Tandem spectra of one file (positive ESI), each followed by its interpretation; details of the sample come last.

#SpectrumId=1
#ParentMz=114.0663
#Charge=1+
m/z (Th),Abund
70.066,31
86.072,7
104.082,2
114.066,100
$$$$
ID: Ion formula C4H8N3O+; adduct and structure open. Elutes at 15 s.

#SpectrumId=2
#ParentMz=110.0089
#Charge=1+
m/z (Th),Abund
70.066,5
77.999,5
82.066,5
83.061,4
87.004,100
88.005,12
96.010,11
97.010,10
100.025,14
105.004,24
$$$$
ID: Reads as magnesium adduct ion (MgC3H4NO2+). Estimated probability 0.94. Elutes at 25 s.

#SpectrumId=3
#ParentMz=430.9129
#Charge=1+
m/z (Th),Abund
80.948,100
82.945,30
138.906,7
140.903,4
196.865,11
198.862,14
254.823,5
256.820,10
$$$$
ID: Likely inorganic or metal-containing ion. Estimated probability 0.80. Elutes at 14 s.

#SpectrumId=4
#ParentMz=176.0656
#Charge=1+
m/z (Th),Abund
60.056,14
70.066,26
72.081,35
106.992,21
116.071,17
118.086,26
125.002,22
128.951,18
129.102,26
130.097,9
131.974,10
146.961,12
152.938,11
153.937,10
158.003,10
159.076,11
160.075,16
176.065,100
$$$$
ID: Tentative composition C5H10N3O4+. May be an in-source fragment. Elutes at 22 s.

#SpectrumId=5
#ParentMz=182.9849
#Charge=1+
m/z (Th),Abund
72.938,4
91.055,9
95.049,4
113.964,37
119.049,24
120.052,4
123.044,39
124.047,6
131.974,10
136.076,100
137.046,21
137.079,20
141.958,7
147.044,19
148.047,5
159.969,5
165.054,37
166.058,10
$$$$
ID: Reads as iron adduct ion (FeC5H7N2O2+). This scan alone may not settle the call. Estimated probability 0.76. Elutes at 19 s.

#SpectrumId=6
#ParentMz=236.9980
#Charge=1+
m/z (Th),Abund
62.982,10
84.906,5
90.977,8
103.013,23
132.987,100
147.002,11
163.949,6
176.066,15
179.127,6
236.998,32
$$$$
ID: Likely inorganic or metal-containing ion. This scan alone may not settle the call. Estimated probability 0.78. Elutes at 21 s.

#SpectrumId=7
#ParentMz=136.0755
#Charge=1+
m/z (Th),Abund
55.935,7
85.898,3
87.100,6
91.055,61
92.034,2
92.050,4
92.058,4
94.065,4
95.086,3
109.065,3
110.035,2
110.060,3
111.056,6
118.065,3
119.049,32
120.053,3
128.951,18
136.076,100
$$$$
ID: Ion formula C8H10NO+; adduct and structure open. This scan alone may not settle the call. Estimated probability 0.98. Elutes at 22 s.

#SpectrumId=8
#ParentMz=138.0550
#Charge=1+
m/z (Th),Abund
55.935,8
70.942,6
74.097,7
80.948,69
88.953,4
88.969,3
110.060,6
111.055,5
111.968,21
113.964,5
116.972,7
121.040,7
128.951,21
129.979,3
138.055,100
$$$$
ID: Tentative composition C7H8NO2+. Elutes at 18 s.

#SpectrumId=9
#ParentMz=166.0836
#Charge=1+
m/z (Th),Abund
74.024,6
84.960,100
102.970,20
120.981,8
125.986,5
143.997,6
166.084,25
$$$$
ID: Ion formula C7H13NNaO2+; adduct and structure open. This ion alone may not settle the call. Much of the strong signal is not assigned to this ion. Elutes at 17 s.

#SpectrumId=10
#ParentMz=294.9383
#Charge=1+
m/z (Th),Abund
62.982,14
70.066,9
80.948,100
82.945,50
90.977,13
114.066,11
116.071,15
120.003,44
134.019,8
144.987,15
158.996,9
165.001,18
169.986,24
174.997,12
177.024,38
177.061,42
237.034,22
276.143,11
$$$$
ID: Likely inorganic or metal-containing ion. This scan alone may not settle the call. Estimated probability 0.78. Elutes at 15 s.

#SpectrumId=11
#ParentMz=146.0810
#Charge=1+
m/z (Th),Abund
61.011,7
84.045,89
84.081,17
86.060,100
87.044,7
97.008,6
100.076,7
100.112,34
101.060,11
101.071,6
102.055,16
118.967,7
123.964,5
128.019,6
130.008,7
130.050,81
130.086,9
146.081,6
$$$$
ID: Likely 4-acetamidobutanoate, CC(=O)NCCCC(=O)O (C6H11NO3, [M+H]+). Class: Carboxylic acids and derivatives. Estimated probability 0.82. Elutes at 24 s.
Ranked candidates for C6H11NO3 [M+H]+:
  4-acetamidobutanoate, CC(=O)NCCCC(=O)O: 0.82
  not listed: 0.18

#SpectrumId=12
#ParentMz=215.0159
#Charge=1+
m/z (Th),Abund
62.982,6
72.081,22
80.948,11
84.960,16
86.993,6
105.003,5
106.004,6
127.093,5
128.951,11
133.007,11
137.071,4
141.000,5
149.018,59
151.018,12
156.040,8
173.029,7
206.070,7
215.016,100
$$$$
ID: Tentative composition C6H8NaO7+. This scan alone may not settle the call. Much of the strong signal is not assigned to this ion. Elutes at 20 s.

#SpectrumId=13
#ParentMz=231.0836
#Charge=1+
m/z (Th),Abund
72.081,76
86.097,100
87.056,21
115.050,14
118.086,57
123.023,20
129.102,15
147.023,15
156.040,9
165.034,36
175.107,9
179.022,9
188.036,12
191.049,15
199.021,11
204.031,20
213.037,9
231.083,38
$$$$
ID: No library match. No confident formula. Low-mass fragments fit 115.050 C4H7N2O2+, 87.056 C3H7N2O+. Elutes at 21 s.

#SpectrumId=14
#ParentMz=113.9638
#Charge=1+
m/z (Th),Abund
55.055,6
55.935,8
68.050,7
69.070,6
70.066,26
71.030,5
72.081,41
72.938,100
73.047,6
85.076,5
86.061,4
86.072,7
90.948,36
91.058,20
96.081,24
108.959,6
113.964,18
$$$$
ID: Reads as iron adduct ion (FeC2H4NO+). This scan alone may not settle the call. Estimated probability 0.95. Elutes at 25 s.

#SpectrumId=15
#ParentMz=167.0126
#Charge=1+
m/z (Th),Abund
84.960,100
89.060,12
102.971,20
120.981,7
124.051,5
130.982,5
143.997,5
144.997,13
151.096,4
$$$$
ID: Likely inorganic or metal-containing ion. Estimated probability 0.80. Elutes at 23 s.

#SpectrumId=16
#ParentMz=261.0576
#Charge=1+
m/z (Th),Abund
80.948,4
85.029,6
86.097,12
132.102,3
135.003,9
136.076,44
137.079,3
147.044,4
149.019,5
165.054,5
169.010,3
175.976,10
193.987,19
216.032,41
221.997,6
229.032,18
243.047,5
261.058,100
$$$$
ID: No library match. No confident formula. Precursor loses H2O to 243.047, CH4O to 229.032. Low-mass fragments fit 85.029 C4H5O2+. Elutes at 21 s.

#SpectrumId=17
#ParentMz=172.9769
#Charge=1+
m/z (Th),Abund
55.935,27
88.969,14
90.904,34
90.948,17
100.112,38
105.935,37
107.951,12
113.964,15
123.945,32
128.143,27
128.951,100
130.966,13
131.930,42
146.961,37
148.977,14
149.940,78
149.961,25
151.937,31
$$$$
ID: Likely inorganic or metal-containing ion. Estimated probability 0.80. Elutes at 26 s.

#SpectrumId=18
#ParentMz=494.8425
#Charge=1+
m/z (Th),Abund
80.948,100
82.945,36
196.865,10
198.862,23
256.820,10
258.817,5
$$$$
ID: Likely inorganic or metal-containing ion. Estimated probability 0.80. Elutes at 17 s.

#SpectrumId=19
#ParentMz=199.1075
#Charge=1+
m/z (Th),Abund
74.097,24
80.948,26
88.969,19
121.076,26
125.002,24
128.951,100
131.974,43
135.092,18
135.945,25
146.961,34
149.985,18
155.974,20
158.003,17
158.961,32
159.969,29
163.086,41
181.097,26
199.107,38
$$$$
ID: Tentative composition C9H15N2O3+. This scan alone may not settle the call. Much of the strong signal is not assigned to this ion. Elutes at 27 s.

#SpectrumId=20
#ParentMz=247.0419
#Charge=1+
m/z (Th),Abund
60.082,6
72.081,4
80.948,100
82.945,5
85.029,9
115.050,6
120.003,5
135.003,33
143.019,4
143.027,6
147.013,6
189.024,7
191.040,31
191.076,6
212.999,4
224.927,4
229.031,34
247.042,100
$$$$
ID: Tentative composition C7H12NaO8+. The call may need more than this one scan. Much of the strong signal is not assigned to this ion. Elutes at 17 s.

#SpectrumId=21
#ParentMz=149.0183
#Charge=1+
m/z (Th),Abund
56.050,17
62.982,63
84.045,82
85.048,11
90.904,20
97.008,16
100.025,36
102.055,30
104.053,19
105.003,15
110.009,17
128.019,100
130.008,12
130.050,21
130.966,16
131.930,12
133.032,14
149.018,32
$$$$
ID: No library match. No confident formula. Elutes at 23 s.

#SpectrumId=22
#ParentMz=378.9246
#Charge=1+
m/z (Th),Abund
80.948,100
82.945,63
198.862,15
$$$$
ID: Likely inorganic or metal-containing ion. Estimated probability 0.80. Elutes at 16 s.

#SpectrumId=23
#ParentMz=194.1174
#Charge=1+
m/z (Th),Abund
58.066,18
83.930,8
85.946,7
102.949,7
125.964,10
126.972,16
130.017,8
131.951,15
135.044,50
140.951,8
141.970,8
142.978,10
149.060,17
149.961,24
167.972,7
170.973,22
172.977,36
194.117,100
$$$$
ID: Ion formula C11H16NO2+; adduct and structure open. This scan alone may not settle the call. Elutes at 27 s.

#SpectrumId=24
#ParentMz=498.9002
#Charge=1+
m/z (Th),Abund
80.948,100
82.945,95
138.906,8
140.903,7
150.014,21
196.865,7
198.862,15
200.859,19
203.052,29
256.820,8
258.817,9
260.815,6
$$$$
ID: Likely inorganic or metal-containing ion. Estimated probability 0.80. Elutes at 15 s.

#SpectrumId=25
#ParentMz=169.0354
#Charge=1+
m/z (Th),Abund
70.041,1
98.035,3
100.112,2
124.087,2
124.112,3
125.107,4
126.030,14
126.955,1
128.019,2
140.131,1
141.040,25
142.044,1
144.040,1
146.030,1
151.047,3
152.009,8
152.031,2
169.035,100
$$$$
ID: Tentatively Uric acid, O=c1[nH]c(=O)c2[nH]c(O)nc2[nH]1 (C5H4N4O3, [M+H]+). This scan alone may not settle the call. Estimated probability 0.54. Elutes at 18 s.
Ranked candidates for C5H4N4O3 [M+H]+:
  Uric acid, O=c1[nH]c(=O)c2[nH]c(O)nc2[nH]1: 0.54
  2,4-dihydro-1H-pyrazolo[4,3-d]pyrimidine-3,5,7-trione, O=c1[nH]c(=O)c2[nH][nH]c(=O)c2[nH]1: 0.04
  not listed: 0.42

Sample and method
Source: Homo sapiens
Mass spectrometer: Q Exactive
Material: blood plasma
Project: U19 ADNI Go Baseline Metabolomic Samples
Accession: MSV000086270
